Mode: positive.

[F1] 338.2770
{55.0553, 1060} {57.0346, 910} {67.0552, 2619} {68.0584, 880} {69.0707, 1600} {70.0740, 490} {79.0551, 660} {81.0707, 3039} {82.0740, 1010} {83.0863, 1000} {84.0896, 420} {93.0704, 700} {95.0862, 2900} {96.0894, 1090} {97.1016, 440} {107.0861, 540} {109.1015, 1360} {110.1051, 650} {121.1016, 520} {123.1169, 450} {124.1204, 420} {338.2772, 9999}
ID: Fragments with one fitting formula: 123.1169 C9H15+, 121.1016 C9H13+, 109.1015 C8H13+, 107.0861 C8H11+, 97.1016 C7H13+, 95.0862 C7H11+, 93.0704 C7H9+. No confident formula. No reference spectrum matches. Energy setting: 27.5.

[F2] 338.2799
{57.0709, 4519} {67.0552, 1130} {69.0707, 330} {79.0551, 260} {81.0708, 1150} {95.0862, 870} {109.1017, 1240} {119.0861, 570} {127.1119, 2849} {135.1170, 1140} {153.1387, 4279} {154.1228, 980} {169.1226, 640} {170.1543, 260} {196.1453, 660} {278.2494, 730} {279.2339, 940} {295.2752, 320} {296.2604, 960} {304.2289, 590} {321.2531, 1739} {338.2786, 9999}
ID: Neutral losses: NH3 to 321.2531. Fragments with one fitting formula: 170.1543 C10H20NO+, 169.1226 C10H17O2+, 154.1228 C9H16NO+, 153.1387 C9H17N2+, 135.1170 C10H15+, 127.1119 C8H15O+, 119.0861 C9H11+, 109.1017 C8H13+, 95.0862 C7H11+. No confident formula. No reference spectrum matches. Energy setting: 27.5.

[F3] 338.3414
{55.0552, 1550}[C4H7+] {57.0708, 2510}[C4H9+] {67.0550, 860}[C5H7+] {69.0707, 3440}[C5H9+] {71.0863, 1710}[C5H11+] {81.0707, 1550}[C6H9+] {83.0862, 3520}[C6H11+] {85.1019, 1000}[C6H13+] {95.0862, 1720}[C7H11+] {97.0652, 1160}[C6H9O+] {97.1018, 2920}[C7H13+] {100.0762, 460}[C5H10NO+] {107.0860, 1030}[C8H11+] {109.1017, 1070}[C8H13+] {111.0808, 820}[C7H11O+] {111.1171, 830}[C8H15+] {121.1015, 1020}[C9H13+] {128.1070, 450}[C7H14NO+] {135.1170, 1010}[C10H15+] {303.3048, 920}[C22H39+ loss of H2O + NH3] {321.3161, 1860}[C22H41O+ loss of NH3] {338.3417, 9999}[precursor]
ID: Tentatively the lipid FA 22:1 amide (C22H43NO, [M+H]+). (p = 0.57). Energy setting: 27.5.

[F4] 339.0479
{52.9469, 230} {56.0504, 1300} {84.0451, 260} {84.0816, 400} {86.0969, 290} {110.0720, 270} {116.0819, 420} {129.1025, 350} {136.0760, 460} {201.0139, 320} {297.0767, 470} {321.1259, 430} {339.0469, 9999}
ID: Fragments with one fitting formula: 136.0760 C8H10NO+, 129.1025 C6H13N2O+, 116.0819 C4H10N3O+, 86.0969 C5H12N+. Possible markers: 136.0760 (tyrosine immonium), 86.0969 (leucine or isoleucine immonium). No confident formula. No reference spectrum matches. Energy setting: 27.5.

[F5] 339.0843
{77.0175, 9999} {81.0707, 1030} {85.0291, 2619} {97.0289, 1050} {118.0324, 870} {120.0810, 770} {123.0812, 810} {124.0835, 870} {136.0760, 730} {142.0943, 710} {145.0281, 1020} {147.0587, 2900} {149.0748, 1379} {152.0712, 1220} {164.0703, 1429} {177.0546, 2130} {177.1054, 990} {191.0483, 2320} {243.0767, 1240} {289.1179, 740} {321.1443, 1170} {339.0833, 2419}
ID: Fragments with one fitting formula: 152.0712 C8H10NO2+, 136.0760 C8H10NO+, 123.0812 C8H11O+, 120.0810 C8H10N+, 97.0289 C5H5O2+, 85.0291 C4H5O2+. No confident formula. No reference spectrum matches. Energy setting: 27.5.

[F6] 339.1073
{58.0661, 610} {69.0344, 570}[C4H5O+] {81.0343, 1420}[C5H5O+] {85.0291, 540}[C4H5O2+] {89.0392, 150} {109.0290, 500}[C6H5O2+] {117.0338, 820}[C8H5O+] {145.0286, 5478}[C9H5O2+] {149.0600, 300} {177.0547, 9999}[C10H9O3+] {195.0647, 160} {280.0937, 150} {294.1107, 330} {295.1163, 2240} {307.1158, 410} {308.0909, 150} {309.0950, 1090} {321.0965, 1650}[C16H17O7+ loss of H2O] {322.1089, 150} {323.1108, 2920} {324.1185, 4008} {339.1087, 760}[precursor]
ID: Tentatively HY-N2723, COc1cc(C=CC(=O)OCC2OC(O)C(O)C(O)C2O)ccc1O or a related isomer (C16H20O9, [M+H-H2O]+). Class: Cinnamic acids and derivatives. (p = 0.50). Energy setting: 27.5.
Ranked candidates for C16H20O9 [M+H-H2O]+: HY-N2723, COc1cc(C=CC(=O)OCC2OC(O)C(O)C(O)C2O)ccc1O: 19%; Feruloyl Hexoside, COc1cc(C=CC(=O)OC2OC(CO)C(O)C(O)C2O)ccc1O: 14%; something else: 67%

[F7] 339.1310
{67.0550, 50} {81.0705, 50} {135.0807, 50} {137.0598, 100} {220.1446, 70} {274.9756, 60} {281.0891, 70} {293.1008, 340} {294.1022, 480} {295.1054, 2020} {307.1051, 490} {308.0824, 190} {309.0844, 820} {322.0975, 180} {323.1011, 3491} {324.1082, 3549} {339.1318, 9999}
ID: Neutral losses: CH4O to 307.1051. Candidate ion formulas, none certain: C17H18F3N2O2+ (73% of fragment height); C15H23N4OS2+ (73% of fragment height). The first would be C17H17F3N2O2 as [M+H]+. Assuming C17H18F3N2O2+: fragment formulas: 323.1011 C16H14F3N2O2+, 309.0844 C15H12F3N2O2+, 307.1051 C16H14F3N2O+, 295.1054 C15H14F3N2O+. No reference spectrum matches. Energy setting: 27.5.

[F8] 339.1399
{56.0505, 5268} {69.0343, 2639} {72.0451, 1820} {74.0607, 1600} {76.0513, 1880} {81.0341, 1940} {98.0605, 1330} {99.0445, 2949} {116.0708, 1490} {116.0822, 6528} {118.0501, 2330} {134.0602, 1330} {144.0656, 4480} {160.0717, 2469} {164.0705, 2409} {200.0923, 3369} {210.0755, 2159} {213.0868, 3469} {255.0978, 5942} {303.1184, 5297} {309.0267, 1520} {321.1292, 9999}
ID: Neutral losses: H2O to 321.1292, 2 H2O to 303.1184. Fragments with one fitting formula: 144.0656 C6H10NO3+, 118.0501 C4H8NO3+, 116.0822 C4H10N3O+, 116.0708 C5H10NO2+, 99.0445 C5H7O2+, 98.0605 C5H8NO+, 81.0341 C5H5O+, 74.0607 C3H8NO+, 72.0451 C3H6NO+. No confident formula. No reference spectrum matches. Energy setting: 27.5.

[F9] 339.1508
{58.0408, 210} {70.0660, 190} {72.0452, 1170}[C3H6NO+] {74.0608, 1940}[C3H8NO+] {76.0513, 2829} {81.0338, 290} {99.0446, 220} {102.0670, 440}[C3H8N3O+] {116.0822, 9999}[C4H10N3O+] {118.0502, 1870}[C4H8NO3+] {136.0760, 390} {160.0717, 2959}[C5H10N3O3+] {166.0860, 230} {177.0983, 1220}[C5H13N4O3+] {184.0970, 1450}[C9H14NO3+] {200.0918, 1150}[C9H14NO4+] {202.1081, 710}[C9H16NO4+] {246.0975, 670}[C10H16NO6+ loss of CH7N3O2] {259.1396, 760}[C10H19N4O4+ loss of CH4O4] {303.1299, 810}[C11H19N4O6+ loss of 2 H2O] {321.1408, 1760}[C11H21N4O7+ loss of H2O] {339.1511, 5610}[precursor]
ID: Tentative composition C11H23N4O8+. (p = 0.55). Energy setting: 27.5.

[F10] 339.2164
{57.0343, 4650}[C3H5O+] {67.0550, 3711}[C5H7+] {79.0549, 3391}[C6H7+] {81.0706, 4799}[C6H9+] {93.0702, 3401}[C7H9+] {95.0859, 4279}[C7H11+] {97.0652, 5058}[C6H9O+] {97.1015, 2920}[C7H13+] {98.9758, 4270} {107.0859, 3300}[C8H11+] {116.9865, 4470} {125.0601, 3081}[C7H9O2+] {134.9964, 3130} {147.1170, 2871}[C11H15+] {159.0809, 2971}[C11H11O+] {271.1692, 3559}[C18H23O2+ loss of CH8O3] {274.9744, 9999} {289.1792, 9208} {292.9849, 6049} {321.2055, 6747}[C19H29O4+ loss of H2O] {321.2629, 3640} {339.2170, 7280}[precursor]
ID: The ion is C19H31O5+. (p = 1.00). Energy setting: 27.5.

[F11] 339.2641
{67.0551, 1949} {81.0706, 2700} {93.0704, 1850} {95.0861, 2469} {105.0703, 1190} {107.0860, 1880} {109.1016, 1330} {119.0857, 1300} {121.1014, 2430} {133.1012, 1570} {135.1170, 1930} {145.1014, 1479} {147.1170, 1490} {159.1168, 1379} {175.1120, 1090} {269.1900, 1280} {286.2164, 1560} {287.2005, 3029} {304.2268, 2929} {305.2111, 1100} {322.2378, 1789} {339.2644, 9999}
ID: Neutral losses: NH3 to 322.2378, H2O + NH3 to 304.2268. Fragments with one fitting formula: 159.1168 C12H15+, 147.1170 C11H15+, 145.1014 C11H13+, 135.1170 C10H15+, 133.1012 C10H13+, 121.1014 C9H13+, 119.0857 C9H11+, 109.1016 C8H13+, 107.0860 C8H11+, 105.0703 C8H9+, 95.0861 C7H11+, 93.0704 C7H9+. No confident formula. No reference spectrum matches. Energy setting: 27.5.

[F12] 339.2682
{81.0708, 1689}[C6H9+] {93.0705, 2561}[C7H9+] {95.0860, 2910}[C7H11+] {105.0704, 2280}[C8H9+] {107.0858, 2320}[C8H11+] {109.1013, 1820}[C8H13+] {119.0859, 3278}[C9H11+] {121.1016, 2739}[C9H13+] {133.1013, 3540}[C10H13+] {145.1013, 2040}[C11H13+] {147.1171, 5029}[C11H15+] {159.1170, 2350}[C12H15+] {171.1170, 1420}[C13H15+] {173.1325, 1899}[C13H17+] {175.1116, 2030}[C12H15O+] {187.1485, 1379}[C14H19+] {189.1640, 1500}[C14H21+] {274.9752, 2771} {281.2270, 1390}[C21H29+ loss of C3H6O] {283.1692, 8100} {292.9868, 1700} {339.2685, 9999}[precursor]
ID: Tentative composition C24H35O+. (p = 0.87). Energy setting: 27.5.

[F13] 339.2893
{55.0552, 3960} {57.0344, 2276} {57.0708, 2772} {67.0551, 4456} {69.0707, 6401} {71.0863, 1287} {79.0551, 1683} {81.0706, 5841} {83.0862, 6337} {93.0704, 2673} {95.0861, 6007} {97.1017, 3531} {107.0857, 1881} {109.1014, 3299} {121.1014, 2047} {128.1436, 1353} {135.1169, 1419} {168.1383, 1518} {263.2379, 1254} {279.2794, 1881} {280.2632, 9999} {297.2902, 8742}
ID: Fragments with one fitting formula: 135.1169 C10H15+, 128.1436 C8H18N+, 121.1014 C9H13+, 109.1014 C8H13+, 107.0857 C8H11+, 97.1017 C7H13+, 95.0861 C7H11+, 93.0704 C7H9+, 83.0862 C6H11+, 81.0706 C6H9+. No confident formula. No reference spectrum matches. Energy setting: 27.5.

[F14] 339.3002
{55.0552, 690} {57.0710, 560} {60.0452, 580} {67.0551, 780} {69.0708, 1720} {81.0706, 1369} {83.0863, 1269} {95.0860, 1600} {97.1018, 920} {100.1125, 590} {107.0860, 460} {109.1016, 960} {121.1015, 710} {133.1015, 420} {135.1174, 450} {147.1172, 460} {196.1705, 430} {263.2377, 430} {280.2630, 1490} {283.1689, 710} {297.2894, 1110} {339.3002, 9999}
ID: Neutral losses: C2H2O to 297.2894. Fragments with one fitting formula: 135.1174 C10H15+, 133.1015 C10H13+, 121.1015 C9H13+, 109.1016 C8H13+, 107.0860 C8H11+, 100.1125 C6H14N+, 97.1018 C7H13+, 95.0860 C7H11+, 81.0706 C6H9+. No confident formula. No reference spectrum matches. Energy setting: 27.5.

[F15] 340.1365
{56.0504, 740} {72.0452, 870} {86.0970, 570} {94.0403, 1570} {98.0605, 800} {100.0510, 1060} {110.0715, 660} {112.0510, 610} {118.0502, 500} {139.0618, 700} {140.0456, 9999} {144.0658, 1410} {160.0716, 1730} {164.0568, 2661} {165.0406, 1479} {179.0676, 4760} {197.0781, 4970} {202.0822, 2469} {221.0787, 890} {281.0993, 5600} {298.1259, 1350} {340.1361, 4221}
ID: Neutral losses: C2H2O to 298.1259. Fragments with one fitting formula: 165.0406 C6H5N4O2+, 164.0568 C6H6N5O+, 144.0658 C6H10NO3+, 140.0456 C5H6N3O2+, 139.0618 C5H7N4O+, 112.0510 C4H6N3O+, 110.0715 C5H8N3+, 100.0510 C3H6N3O+, 98.0605 C5H8NO+, 94.0403 C4H4N3+, 86.0970 C5H12N+. No confident formula. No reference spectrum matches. Energy setting: 27.5.

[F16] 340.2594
{69.0707, 480}[C5H9+] {79.0549, 170} {96.0814, 1620}[C6H10N+] {113.1077, 380} {114.0917, 9999}[C6H12NO+] {115.0756, 100} {132.1023, 250} {209.1652, 730}[C12H21N2O+] {220.1440, 140} {226.1921, 200} {227.1759, 200} {228.1597, 480}[C12H22NO3+] {230.1290, 160} {248.1392, 270} {321.2647, 190} {322.2492, 440}[C18H32N3O2+ loss of H2O] {331.2548, 400} {340.2599, 1529}[precursor]
ID: [M+H]+ of C18H33N3O3; best candidate, uncertain: O=C1CCCCCNC(=O)CCCCCNC(=O)CCCCCN1. (p = 0.70). Energy setting: 27.5.
Ranked candidates: O=C1CCCCCNC(=O)CCCCCNC(=O)CCCCCN1 as [M+H]+: 70%; 6-[6-(6-aminohexanoylamino)hexanoylamino]hexanoic acid, NCCCCCC(=O)NCCCCCC(=O)NCCCCCC(=O)O as [M+H-H2O]+: 5%; something else: 25%

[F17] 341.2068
{55.0551, 770}[C4H7+] {56.0504, 4870}[C3H6N+] {67.0551, 2549}[C5H7+] {74.0609, 8061}[C3H8NO+] {79.0549, 1490}[C6H7+] {80.0502, 2240}[C5H6N+] {81.0707, 1550}[C6H9+] {91.0547, 980}[C7H7+] {92.0501, 780}[C6H6N+] {93.0704, 1440}[C7H9+] {95.0860, 920}[C7H11+] {102.0555, 2180}[C4H8NO2+] {106.0656, 1100}[C7H8N+] {109.1017, 1040}[C8H13+] {120.0657, 4309}[C4H10NO3+] {154.1227, 6030}[C9H16NO+] {171.1492, 2030}[C9H19N2O+] {176.1433, 1080}[C12H18N+] {204.1385, 890}[C13H18NO+] {240.1590, 890}[C13H22NO3+] {324.1811, 2571}[C17H26NO5+ loss of NH3] {341.2068, 9999}[precursor]
ID: Likely formula C17H28N2O5 ([M+H]+, ion C17H29N2O5+). (p = 0.79). Energy setting: 27.5.

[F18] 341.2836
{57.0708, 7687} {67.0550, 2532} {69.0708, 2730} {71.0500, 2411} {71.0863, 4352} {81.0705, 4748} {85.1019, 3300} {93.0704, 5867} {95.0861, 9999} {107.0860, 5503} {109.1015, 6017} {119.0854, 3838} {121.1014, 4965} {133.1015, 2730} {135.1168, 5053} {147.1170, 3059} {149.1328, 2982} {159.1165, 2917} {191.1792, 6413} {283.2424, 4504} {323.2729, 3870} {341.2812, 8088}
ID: Neutral losses: H2O to 323.2729. Fragments with one fitting formula: 149.1328 C11H17+, 147.1170 C11H15+, 135.1168 C10H15+, 133.1015 C10H13+, 121.1014 C9H13+, 119.0854 C9H11+, 109.1015 C8H13+, 107.0860 C8H11+, 95.0861 C7H11+, 93.0704 C7H9+, 85.1019 C6H13+, 81.0705 C6H9+. No confident formula. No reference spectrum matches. Energy setting: 27.5.

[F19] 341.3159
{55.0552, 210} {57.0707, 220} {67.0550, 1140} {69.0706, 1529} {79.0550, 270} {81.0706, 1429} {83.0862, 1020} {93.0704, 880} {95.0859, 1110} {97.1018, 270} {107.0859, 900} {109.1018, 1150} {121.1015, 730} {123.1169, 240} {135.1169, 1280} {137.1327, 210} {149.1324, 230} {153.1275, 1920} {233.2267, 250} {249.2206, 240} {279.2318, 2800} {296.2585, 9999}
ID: Neutral losses: C2H7N to 296.2585. Fragments with one fitting formula: 153.1275 C10H17O+, 135.1169 C10H15+, 121.1015 C9H13+, 109.1018 C8H13+, 107.0859 C8H11+, 95.0859 C7H11+, 93.0704 C7H9+, 83.0862 C6H11+. Candidate ion formulas, none certain: C20H41N2O2+ (67% of fragment height). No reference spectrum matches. Energy setting: 27.5.

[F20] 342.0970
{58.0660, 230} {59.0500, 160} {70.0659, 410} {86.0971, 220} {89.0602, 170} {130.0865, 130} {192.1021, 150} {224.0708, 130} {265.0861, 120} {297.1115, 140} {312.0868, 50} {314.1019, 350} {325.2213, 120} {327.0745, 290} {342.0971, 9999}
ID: Neutral losses: CO to 314.1019, CH2O to 312.0868. Fragments with one fitting formula: 130.0865 C6H12NO2+, 89.0602 C4H9O2+, 86.0971 C5H12N+. Possible markers: 89.0602 (polyethylene glycol unit), 86.0971 (leucine or isoleucine immonium). No confident formula. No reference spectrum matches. Energy setting: 27.5.

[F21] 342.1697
{58.0661, 6669}[C3H8N+] {63.0371, 100} {86.0969, 460}[C5H12N+] {116.0709, 130} {205.0627, 150} {207.0802, 160} {209.0962, 150} {219.0808, 240} {222.0682, 480} {227.1763, 120} {233.0603, 130} {235.0760, 200} {237.0912, 1170}[C16H13O2+] {255.1012, 150} {265.0858, 4741}[C17H13O3+ loss of C3H11NO] {267.0618, 110} {279.1006, 160} {282.0886, 1770}[C17H14O4+•] {284.1049, 190} {297.1123, 4350}[C18H17O4+ loss of C2H7N] {299.1273, 480}[C18H19O4+ loss of C2H5N] {342.1699, 9999}[precursor]
ID: The ion is C20H24NO4+. (p = 1.00). Energy setting: 27.5.
Ranked candidates for C20H23NO4 [M+H]+: Magnoflorine, COc1cc2c3c(c1[O-])-c1c(ccc(OC)c1O)CC3[N+](C)(C)CC2: 30%; something else: 70%

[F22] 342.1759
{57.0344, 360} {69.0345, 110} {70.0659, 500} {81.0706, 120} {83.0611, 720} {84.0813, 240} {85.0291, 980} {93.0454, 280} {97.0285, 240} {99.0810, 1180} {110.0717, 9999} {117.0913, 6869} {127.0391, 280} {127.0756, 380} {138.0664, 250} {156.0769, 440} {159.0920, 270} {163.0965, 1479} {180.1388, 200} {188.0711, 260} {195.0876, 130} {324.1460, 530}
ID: Fragments with one fitting formula: 117.0913 C6H13O2+, 110.0717 C5H8N3+, 99.0810 C6H11O+, 85.0291 C4H5O2+, 83.0611 C4H7N2+. Possible markers: 110.0717 (histidine immonium). No confident formula. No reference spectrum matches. Energy setting: 27.5.

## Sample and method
Study organism: Astragalus membranaceus
Acquired on: Q Exactive
Data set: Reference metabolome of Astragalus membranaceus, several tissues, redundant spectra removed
